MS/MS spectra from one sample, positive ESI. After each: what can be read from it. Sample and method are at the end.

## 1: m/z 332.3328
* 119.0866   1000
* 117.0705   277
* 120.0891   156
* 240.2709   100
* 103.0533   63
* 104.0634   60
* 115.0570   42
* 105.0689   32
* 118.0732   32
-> Main product ions: 119.0866 C9H11+, 117.0705 C9H9+. [M]+ of C23H42N; a weak lead is dodecyl-[(4-ethylphenyl)methyl]-dimethylazanium, CCCCCCCCCCCC[N+](C)(C)Cc1ccc(CC)cc1 or something close to it. (p = 0.56). RT 34.7 min.
Structure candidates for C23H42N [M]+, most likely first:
  dodecyl-[(4-ethylphenyl)methyl]-dimethylazanium, CCCCCCCCCCCC[N+](C)(C)Cc1ccc(CC)cc1 (0.56)
  none of these (0.44)

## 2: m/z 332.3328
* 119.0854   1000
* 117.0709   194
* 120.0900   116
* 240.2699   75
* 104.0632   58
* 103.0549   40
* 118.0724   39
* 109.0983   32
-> Fragments: 240.2699 C16H34N+, 119.0854 C9H11+, 117.0709 C9H9+. [M]+ of C23H42N; a weak lead is dodecyl-[(4-ethylphenyl)methyl]-dimethylazanium, CCCCCCCCCCCC[N+](C)(C)Cc1ccc(CC)cc1 or something close to it. (p = 0.56). RT 34.7 min.
Structure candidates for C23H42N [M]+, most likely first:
  dodecyl-[(4-ethylphenyl)methyl]-dimethylazanium, CCCCCCCCCCCC[N+](C)(C)Cc1ccc(CC)cc1 (0.56)
  none of these (0.44)

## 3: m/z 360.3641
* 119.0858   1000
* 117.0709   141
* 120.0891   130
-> [M]+ of C25H46N; a weak lead is (4-ethylphenyl)methyl-dimethyl-tetradecylazanium, CCCCCCCCCCCCCC[N+](C)(C)Cc1ccc(CC)cc1 or something close to it. Class: Benzene and substituted derivatives. This scan alone may not settle the call. (p = 0.51). RT 35.0 min.
Structure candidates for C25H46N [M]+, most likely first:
  (4-ethylphenyl)methyl-dimethyl-tetradecylazanium, CCCCCCCCCCCCCC[N+](C)(C)Cc1ccc(CC)cc1 (0.51)
  none of these (0.49)

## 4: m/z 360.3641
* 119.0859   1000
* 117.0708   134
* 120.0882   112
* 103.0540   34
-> [M]+ of C25H46N; a weak lead is (4-ethylphenyl)methyl-dimethyl-tetradecylazanium, CCCCCCCCCCCCCC[N+](C)(C)Cc1ccc(CC)cc1 or something close to it. Class: Benzene and substituted derivatives. This scan alone may not settle the call. (p = 0.52). RT 35.0 min.
Structure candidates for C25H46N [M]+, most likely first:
  (4-ethylphenyl)methyl-dimethyl-tetradecylazanium, CCCCCCCCCCCCCC[N+](C)(C)Cc1ccc(CC)cc1 (0.52)
  none of these (0.48)

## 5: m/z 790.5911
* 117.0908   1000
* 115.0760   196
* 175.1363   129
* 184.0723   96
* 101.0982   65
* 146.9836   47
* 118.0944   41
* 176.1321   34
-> Ion formula probably C39H84NO14+. This scan alone may not settle the call. (p = 0.68). RT 35.0 min.
Structure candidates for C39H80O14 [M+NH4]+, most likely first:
  CC(O)COC(C)COC(C)COC(C)COC(C)COC(C)COC(C)COC(C)COC(C)COC(C)COC(C)COC(C)COC(C)CO (0.32)
  none of these (0.68)

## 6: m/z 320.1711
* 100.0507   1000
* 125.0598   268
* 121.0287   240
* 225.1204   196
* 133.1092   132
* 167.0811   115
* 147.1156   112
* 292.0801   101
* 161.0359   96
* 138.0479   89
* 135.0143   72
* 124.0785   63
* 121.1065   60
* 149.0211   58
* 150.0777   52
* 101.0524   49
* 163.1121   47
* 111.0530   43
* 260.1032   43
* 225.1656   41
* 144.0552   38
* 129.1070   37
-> Peaks explained: 133.1092 C4H13N4O+, 125.0598 C7H9O2+, 121.0287 C7H5O2+, 100.0507 C3H6N3O+. Ion formula probably C15H22N5O3+. (p = 0.54). RT 37.6 min.

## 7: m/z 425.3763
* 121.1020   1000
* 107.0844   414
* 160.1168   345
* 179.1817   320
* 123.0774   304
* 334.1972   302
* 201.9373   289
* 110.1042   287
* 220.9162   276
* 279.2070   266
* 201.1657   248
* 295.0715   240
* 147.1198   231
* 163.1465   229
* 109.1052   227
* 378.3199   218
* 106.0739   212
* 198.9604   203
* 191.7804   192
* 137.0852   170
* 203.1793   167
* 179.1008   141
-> Peaks explained: 203.1793 C15H23+, 121.1020 C9H13+. Ion formula probably C30H49O+. Some main peaks are unassigned, so the spectrum may be mixed. RT 38.1 min.

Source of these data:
Listed for the study as a whole: mouse, rat, dog, Homo sapiens
Instrument: 6530 QTOF
This injection: material: liver microsomes; time: 4 hours
Dataset: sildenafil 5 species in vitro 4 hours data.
